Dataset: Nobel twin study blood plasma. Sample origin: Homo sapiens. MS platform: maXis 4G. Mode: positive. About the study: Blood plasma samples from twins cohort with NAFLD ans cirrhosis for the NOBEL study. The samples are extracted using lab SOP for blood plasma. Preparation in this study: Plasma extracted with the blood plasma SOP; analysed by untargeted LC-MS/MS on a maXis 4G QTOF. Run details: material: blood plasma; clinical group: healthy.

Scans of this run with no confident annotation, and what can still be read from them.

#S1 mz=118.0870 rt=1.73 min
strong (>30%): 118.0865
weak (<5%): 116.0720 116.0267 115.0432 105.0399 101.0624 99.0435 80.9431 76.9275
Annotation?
Best ion formula, uncertain: C5H12NO2+. This scan alone may not settle the call.

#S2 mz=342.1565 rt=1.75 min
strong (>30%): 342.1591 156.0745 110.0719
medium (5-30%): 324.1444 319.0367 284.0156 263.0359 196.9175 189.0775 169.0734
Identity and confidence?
Ion formula C17H20N5O3+; adduct and structure open.

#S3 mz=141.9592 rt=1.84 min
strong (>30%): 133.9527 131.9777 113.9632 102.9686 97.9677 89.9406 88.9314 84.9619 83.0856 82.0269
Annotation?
Reads as inorganic or metal-containing ion.

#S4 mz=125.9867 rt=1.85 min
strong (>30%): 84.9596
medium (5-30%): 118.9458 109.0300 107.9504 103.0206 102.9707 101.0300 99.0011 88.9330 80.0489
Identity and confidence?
Reads as inorganic or metal-containing ion.

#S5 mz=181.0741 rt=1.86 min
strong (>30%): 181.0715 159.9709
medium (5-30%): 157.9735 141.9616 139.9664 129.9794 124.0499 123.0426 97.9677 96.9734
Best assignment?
Reads as inorganic or metal-containing ion. This scan alone may not settle the call.

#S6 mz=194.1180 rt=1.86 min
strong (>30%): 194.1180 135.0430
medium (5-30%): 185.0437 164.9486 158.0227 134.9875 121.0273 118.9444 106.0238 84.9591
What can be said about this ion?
Best ion formula, uncertain: C11H16NO2+.

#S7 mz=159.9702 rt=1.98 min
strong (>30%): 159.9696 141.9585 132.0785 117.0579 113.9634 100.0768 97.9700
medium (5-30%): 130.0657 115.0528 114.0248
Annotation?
Best ion formula, uncertain: C4H2NO4S+. This scan alone may not settle the call.

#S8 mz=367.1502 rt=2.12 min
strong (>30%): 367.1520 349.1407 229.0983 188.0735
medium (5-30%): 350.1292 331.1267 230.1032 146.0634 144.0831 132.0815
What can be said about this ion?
Ion formula C17H23N2O7+; adduct and structure open. This scan alone may not settle the call.

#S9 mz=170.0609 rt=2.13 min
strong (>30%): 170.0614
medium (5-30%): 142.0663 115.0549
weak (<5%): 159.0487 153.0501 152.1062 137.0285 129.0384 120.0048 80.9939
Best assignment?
C11H8NO+; most likely C11H7NO as [M+H]+. No structure assigned.

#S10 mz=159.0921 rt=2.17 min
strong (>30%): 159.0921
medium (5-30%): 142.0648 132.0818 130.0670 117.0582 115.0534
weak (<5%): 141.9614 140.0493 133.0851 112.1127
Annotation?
C10H11N2+; most likely C10H10N2 as [M+H]+. No structure assigned. This scan alone may not settle the call.
Possible structures for C10H10N2 [M+H]+ (probability): 0.34 1,2,3,4-tetrahydropyrrolo[2,3-b]indole, c1ccc2c3c([nH]c2c1)NCC3; 0.05 3-(aziridin-2-yl)-1H-indole, c1ccc2c(C3CN3)c[nH]c2c1; 0.03 2-(1H-indol-3-yl)ethanimine, N=CCc1c[nH]c2ccccc12; 0.58 something else
Peaks: 117.0582 C8H7N+•; 132.0818 C9H10N+ loss of HCN; 142.0648 C10H8N+ loss of NH3; 159.0921 C10H11N2+ (precursor)

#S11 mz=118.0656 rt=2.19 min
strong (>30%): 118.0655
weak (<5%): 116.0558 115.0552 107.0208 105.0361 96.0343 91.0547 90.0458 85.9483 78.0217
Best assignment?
Best ion formula, uncertain: C8H8N+.

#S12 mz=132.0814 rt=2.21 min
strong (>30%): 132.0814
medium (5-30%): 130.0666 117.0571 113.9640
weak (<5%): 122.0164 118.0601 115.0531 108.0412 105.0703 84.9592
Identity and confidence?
Ion formula C9H10N+; adduct and structure open.

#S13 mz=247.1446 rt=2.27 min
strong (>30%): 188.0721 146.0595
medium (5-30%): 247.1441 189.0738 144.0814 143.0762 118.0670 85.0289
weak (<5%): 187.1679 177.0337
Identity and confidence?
Ion formula C14H19N2O2+; adduct and structure open. This scan alone may not settle the call.
Peaks: 85.0289 C4H5O2+; 144.0814 C10H10N+; 188.0721 C11H10NO2+ loss of C3H9N; 247.1441 C14H19N2O2+ (precursor)

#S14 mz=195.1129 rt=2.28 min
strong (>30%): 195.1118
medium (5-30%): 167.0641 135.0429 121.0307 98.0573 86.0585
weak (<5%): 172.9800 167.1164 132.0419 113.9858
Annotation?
Formula: undetermined. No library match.

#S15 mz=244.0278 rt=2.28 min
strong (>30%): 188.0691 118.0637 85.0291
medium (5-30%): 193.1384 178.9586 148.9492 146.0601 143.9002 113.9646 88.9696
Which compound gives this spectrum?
Best ion formula, uncertain: C9H10NO5S+.

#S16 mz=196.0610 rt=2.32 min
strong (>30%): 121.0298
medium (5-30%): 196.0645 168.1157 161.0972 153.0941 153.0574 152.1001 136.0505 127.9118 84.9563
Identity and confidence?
Best ion formula, uncertain: C9H10NO4+.

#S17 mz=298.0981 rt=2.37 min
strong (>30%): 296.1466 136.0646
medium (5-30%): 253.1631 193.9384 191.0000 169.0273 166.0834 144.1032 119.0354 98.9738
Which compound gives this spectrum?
Tentatively 5'-methylthioadenosine, CSCC1OC(n2cnc3c(N)ncnc32)C(O)C1O or a related isomer (C11H15N5O3S, [M+H]+). This scan alone may not settle the call.
Possible structures for C11H15N5O3S [M+H]+ (probability): 0.09 5'-methylthioadenosine, CSCC1OC(n2cnc3c(N)ncnc32)C(O)C1O; 0.06 CSC1C(O)C(CO)OC1n1cnc2c(N)ncnc21; 0.03 2-(6-aminopurin-9-yl)-5-(2-sulfanylethyl)oxolane-3,4-diol, Nc1ncnc2c1ncn2C1OC(CCS)C(O)C1O; 0.82 something else
Peaks: 119.0354 C5H3N4+; 136.0646 C7H8N2O+•; 144.1032 C7H14NO2+

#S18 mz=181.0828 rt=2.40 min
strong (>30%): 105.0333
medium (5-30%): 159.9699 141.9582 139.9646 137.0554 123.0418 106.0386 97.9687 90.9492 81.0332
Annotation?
Reads as inorganic or metal-containing ion. This scan alone may not settle the call.

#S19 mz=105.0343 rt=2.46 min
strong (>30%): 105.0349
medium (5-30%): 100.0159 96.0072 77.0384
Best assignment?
Ion formula C7H5O+; adduct and structure open. This scan alone may not settle the call.

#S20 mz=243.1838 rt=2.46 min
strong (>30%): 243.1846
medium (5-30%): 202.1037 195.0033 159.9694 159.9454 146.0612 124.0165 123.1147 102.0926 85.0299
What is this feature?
Fragments with one fitting formula: 102.0926 C5H12NO+. Formula: undetermined. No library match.

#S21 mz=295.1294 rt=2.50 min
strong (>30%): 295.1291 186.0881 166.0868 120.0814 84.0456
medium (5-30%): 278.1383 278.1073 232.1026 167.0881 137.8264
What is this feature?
[M+H]+ of C14H18N2O5; best candidate, uncertain: Glutamylphenylalanine, NC(CCC(=O)NC(Cc1ccccc1)C(=O)O)C(=O)O. Class: Carboxylic acids and derivatives.
Possible structures for C14H18N2O5 [M+H]+ (probability): 0.56 Glutamylphenylalanine, NC(CCC(=O)NC(Cc1ccccc1)C(=O)O)C(=O)O; 0.44 something else
Peaks: 84.0456 C4H6NO+; 120.0814 C8H10N+; 166.0868 C9H12NO2+; 295.1291 C14H19N2O5+ (precursor)

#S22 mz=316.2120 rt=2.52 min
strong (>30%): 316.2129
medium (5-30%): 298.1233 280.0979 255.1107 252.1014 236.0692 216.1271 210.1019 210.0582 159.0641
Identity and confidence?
Best ion formula, uncertain: C16H30NO5+. This scan alone may not settle the call.

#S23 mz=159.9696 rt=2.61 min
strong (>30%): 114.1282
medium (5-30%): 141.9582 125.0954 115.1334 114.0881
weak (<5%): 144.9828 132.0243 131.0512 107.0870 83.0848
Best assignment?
Best ion formula, uncertain: C4H2NO4S+. This scan alone may not settle the call. Some main peaks are unassigned, so the spectrum may be mixed.

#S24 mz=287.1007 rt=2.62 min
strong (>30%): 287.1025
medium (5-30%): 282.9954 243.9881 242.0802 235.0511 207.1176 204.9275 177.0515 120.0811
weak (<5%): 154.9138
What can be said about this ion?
Best ion formula, uncertain: C13H16N2NaO4+. This scan alone may not settle the call.

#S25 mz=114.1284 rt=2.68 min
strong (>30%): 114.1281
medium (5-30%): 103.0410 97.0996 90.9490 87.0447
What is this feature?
Best ion formula, uncertain: C7H16N+.

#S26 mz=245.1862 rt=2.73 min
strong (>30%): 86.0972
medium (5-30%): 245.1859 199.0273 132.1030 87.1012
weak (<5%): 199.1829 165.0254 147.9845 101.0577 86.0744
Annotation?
C12H25N2O3+; most likely C12H24N2O3 as [M+H]+. No structure assigned. Class: Carboxylic acids and derivatives. This scan alone may not settle the call.
Possible structures for C12H24N2O3 [M+H]+ (probability): 0.24 Leucylleucine, CC(C)CC(N)C(=O)NC(CC(C)C)C(=O)O; 0.09 H-Leu-Ile-OH, CCC(C)C(NC(=O)C(N)CC(C)C)C(=O)O; 0.04 H-Ile-Leu-OH, CCC(C)C(N)C(=O)NC(CC(C)C)C(=O)O; 0.63 something else
Peaks: 86.0972 C5H12N+; 132.1030 C6H14NO2+; 245.1859 C12H25N2O3+ (precursor)

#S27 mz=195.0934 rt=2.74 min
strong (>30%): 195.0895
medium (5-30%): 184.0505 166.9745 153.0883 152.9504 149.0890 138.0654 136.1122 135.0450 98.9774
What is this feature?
Neutral losses: CH2O2 to 149.0890. Fragments with one fitting formula: 136.1122 C9H14N+. Formula: undetermined. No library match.

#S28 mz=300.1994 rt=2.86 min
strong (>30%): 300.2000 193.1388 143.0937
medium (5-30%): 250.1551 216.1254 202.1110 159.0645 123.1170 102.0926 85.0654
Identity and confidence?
Fragments with one fitting formula: 123.1170 C9H15+, 102.0926 C5H12NO+. Formula: undetermined. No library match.

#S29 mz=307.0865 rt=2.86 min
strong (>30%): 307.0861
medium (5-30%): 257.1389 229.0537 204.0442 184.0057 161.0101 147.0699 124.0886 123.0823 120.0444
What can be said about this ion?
Tentatively Cc1cc(C)nc(NS(=O)(=O)c2ccc(NC=O)cc2)n1 or a related isomer (C13H14N4O3S, [M+H]+).
Possible structures for C13H14N4O3S [M+H]+ (probability): 0.36 Cc1cc(C)nc(NS(=O)(=O)c2ccc(NC=O)cc2)n1; 0.22 formylsulfamethin, Cc1cc(NS(=O)(=O)c2ccc(NC=O)cc2)nc(C)n1; 0.03 C=Nc1ccc(S(=O)(=O)Nc2nc(C)cc(C)n2)cc1O (in silico); 0.39 something else
Peaks: 120.0444 C7H6NO+; 184.0057 C5H4N4O2S+•; 204.0442 C6H10N3O3S+; 229.0537 C8H11N3O3S+•; 307.0861 C13H15N4O3S+ (precursor)

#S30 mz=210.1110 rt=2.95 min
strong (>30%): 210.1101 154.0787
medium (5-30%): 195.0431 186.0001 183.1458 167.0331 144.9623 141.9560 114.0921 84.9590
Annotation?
Ion formula C9H17NNaO3+; adduct and structure open. This ion alone may not settle the call. Some main peaks are unassigned, so the spectrum may be mixed.

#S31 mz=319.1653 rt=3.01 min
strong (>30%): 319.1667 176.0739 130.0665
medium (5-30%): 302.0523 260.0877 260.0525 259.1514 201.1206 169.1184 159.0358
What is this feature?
Best ion formula, uncertain: C17H23N2O4+. This scan alone may not settle the call.

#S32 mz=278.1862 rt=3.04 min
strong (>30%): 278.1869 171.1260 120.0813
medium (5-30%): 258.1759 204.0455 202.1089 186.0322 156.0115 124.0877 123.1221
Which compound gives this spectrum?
Fragments with one fitting formula: 120.0813 C8H10N+. Formula: undetermined. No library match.

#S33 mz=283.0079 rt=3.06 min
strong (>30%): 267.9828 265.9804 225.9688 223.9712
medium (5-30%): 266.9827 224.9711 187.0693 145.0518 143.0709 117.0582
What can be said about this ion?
Best ion formula, uncertain: C11H12BrN2O2+. This scan alone may not settle the call.

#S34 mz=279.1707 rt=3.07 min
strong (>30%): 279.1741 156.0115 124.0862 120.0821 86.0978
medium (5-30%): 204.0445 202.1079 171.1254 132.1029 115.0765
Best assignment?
C15H23N2O3+; most likely C15H22N2O3 as [M+H]+. No structure assigned.
